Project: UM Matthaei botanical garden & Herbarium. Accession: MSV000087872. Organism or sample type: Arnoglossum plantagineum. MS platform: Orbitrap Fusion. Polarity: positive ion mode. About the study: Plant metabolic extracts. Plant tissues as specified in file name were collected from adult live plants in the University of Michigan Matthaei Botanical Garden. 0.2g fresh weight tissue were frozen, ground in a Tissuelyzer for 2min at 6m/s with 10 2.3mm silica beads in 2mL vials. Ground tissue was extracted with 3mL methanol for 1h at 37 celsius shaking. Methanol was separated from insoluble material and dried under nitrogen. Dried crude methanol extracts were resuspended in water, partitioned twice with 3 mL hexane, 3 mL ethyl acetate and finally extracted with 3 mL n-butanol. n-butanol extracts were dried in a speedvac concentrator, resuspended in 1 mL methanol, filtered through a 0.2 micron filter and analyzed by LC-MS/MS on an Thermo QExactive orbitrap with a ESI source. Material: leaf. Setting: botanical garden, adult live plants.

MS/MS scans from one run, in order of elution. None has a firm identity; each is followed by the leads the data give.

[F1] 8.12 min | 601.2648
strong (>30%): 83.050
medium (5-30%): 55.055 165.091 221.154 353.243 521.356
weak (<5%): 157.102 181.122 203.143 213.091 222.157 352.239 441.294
Tentative composition C32H41O11+. Estimated probability 0.60.
Peak assignments: 55.055 C4H7+ | 83.050 C5H7O+ | 165.091 C10H13O2+ | 221.154 C14H21O2+

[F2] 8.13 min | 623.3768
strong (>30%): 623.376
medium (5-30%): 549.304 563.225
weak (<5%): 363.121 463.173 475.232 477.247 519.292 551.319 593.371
Tentative composition C32H56NaO10+. Estimated probability 0.82.
Peak assignments: 477.247 C24H38NaO8+ | 519.292 C27H44NaO8+ | 549.304 C28H46NaO9+ (loss of C4H10O) | 551.319 C28H48NaO9+ (loss of C4H8O) | 623.376 precursor

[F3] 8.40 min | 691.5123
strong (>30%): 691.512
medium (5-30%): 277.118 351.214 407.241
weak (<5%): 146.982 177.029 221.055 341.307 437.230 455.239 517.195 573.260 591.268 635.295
Ranked ion formulas (unconfirmed): C36H71N2O10+ (65% of fragment height). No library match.

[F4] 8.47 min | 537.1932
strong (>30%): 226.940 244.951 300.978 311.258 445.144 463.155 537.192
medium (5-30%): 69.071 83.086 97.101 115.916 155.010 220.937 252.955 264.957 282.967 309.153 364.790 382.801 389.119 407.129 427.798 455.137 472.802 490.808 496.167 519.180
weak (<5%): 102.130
Low-mass fragments fit 97.101 C7H13+, 83.086 C6H11+, 69.071 C5H9+. No formula scored well. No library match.
